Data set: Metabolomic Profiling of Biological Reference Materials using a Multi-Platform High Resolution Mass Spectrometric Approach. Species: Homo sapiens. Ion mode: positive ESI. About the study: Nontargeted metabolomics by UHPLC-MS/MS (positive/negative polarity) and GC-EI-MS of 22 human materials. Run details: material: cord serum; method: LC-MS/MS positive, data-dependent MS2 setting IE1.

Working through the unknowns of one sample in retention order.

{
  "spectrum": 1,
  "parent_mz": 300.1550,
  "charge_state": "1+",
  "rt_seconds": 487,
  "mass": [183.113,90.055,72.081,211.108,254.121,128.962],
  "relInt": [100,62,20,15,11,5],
  "ann": ["C9H15N2O2+","C3H8NO2+","C4H10N+","C10H15N2O3+","",""]
}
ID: Ion C13H22N3O5+, likely [M+H]+ of C13H21N3O5; structure open.
Possible structures for C13H21N3O5 [M+H]+ (probability): 12% CC(NC(=O)C(NC(=O)C1CCC(=O)N1)C(C)C)C(=O)O (in silico); 5% COC(=O)CNC(=O)C(NC(=O)C1CCC(=O)N1)C(C)C (in silico); 83% other

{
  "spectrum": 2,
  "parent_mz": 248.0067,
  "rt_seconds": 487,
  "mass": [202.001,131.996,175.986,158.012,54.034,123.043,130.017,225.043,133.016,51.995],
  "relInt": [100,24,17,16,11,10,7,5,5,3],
  "ann": ["C6H5ClN3O3+","C3H3ClN3O+","C4H3ClN3O3+","C5H5ClN3O+","C3H4N+","","C4H5ClN3+","","C4H6ClN2O+",""]
}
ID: Ion C7H7ClN3O5+, likely [M+H]+ of C7H6ClN3O5; structure open.

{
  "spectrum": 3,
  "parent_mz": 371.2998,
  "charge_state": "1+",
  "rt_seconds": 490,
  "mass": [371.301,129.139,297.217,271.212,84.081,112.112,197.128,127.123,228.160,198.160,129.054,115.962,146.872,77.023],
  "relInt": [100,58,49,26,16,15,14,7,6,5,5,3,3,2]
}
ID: Ranked ion formulas (unconfirmed): C19H39N4O3+ (93% of fragment height). By mass alone: 129.139 C7H17N2+, 129.054 C6H9O3+, 127.123 C7H15N2+, 112.112 C7H14N+, 84.081 C5H10N+. Commonly read as 84.081 (lysine or pipecolate immonium), though other structures fit.

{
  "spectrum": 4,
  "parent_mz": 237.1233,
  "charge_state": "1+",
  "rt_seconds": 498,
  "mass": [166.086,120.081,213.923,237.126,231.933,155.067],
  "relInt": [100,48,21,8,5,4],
  "ann": ["C9H12NO2+","C8H10N+","","C12H17N2O3+ precursor","",""]
}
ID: [M+H]+ of C12H16N2O3; probably Ala-phe, CC(N)C(=O)NC(Cc1ccccc1)C(=O)O or a near isomer. Class: Carboxylic acids and derivatives.
Possible structures for C12H16N2O3 [M+H]+ (probability): 47% Ala-phe, CC(N)C(=O)NC(Cc1ccccc1)C(=O)O; 5% beta-Ala-Phe, NCCC(=O)NC(Cc1ccccc1)C(=O)O; 48% other

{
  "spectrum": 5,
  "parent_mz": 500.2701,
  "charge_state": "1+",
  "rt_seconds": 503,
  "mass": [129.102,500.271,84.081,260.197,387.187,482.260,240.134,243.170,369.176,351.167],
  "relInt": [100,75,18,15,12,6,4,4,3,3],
  "ann": ["C6H13N2O+","C22H38N5O8+ precursor","C5H10N+","C12H26N3O3+","C16H27N4O7+","C22H36N5O7+","C11H18N3O3+","","",""]
}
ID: Ion formula probably C22H38N5O8+.

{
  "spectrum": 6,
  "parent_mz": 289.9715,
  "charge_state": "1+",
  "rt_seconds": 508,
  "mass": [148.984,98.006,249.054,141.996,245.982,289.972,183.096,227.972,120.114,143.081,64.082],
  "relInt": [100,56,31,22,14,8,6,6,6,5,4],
  "ann": ["C6H3FNaS+","C4H4NS+","","C5H4NO2S+","C10H6FNNaS2+","C11H6FNNaO2S2+ precursor","","","","",""]
}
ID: Ion formula probably C11H6FNNaO2S2+.

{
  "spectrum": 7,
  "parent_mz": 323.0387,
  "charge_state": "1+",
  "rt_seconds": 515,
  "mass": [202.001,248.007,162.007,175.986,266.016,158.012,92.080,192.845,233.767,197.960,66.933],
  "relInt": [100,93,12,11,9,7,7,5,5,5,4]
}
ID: Ranked ion formulas (unconfirmed): C8H12N4O8P+ (74% of fragment height). Losses from the precursor: C2H5NO2 to 248.007.

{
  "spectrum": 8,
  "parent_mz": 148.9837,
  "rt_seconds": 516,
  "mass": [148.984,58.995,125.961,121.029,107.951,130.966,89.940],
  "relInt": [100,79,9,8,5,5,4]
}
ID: Ranked ion formulas (unconfirmed): C3H5N2OS2+ (34% of fragment height).
